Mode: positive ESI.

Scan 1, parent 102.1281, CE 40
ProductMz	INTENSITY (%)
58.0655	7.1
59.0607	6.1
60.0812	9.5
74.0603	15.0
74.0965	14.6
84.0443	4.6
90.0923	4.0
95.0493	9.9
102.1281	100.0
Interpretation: Composition C6H16N+; not identified further. The spectrum may be mixed. Elutes at 329 s.

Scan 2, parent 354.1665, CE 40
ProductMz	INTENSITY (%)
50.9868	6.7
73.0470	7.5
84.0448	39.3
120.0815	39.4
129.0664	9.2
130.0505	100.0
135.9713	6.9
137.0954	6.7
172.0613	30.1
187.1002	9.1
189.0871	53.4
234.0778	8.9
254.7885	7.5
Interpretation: Best ion formula, uncertain: C16H24N3O6+. Elutes at 328 s.
Peaks:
84.0448 = C4H6NO+
120.0815 = C8H10N+
129.0664 = C5H9N2O2+
130.0505 = C5H8NO3+
172.0613 = C7H10NO4+
189.0871 = C7H13N2O4+

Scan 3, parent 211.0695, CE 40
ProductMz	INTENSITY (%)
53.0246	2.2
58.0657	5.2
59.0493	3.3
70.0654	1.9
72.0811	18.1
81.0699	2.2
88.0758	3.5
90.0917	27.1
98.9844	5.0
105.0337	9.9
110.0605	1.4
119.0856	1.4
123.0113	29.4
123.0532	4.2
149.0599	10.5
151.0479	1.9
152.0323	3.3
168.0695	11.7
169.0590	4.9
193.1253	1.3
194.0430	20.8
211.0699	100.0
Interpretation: Composition C7H12N2NaO4+; not identified further. Class: Carboxylic acids and derivatives. Elutes at 329 s.
Peaks:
58.0657 = C3H8N+
59.0493 = C3H7O+
70.0654 = C4H8N+
72.0811 = C4H10N+
81.0699 = C6H9+
88.0758 = C4H10NO+
90.0917 = C4H12NO+
105.0337 = C7H5O+
110.0605 = C6H8NO+
123.0532 = C4H8N2NaO+ (loss of C3H4O3)
151.0479 = C5H8N2NaO2+ (loss of C2H4O2)
152.0323 = C5H7NNaO3+ (loss of C2H5NO)
169.0590 = C5H10N2NaO3+ (loss of C2H2O)
194.0430 = C7H9NNaO4+ (loss of NH3)
211.0699 = precursor

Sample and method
Acquired on: Thermo Q Exactive HF-X Orbitrap
Run type: pooled QC
Method: positive ion data-dependent MS/MS
Sample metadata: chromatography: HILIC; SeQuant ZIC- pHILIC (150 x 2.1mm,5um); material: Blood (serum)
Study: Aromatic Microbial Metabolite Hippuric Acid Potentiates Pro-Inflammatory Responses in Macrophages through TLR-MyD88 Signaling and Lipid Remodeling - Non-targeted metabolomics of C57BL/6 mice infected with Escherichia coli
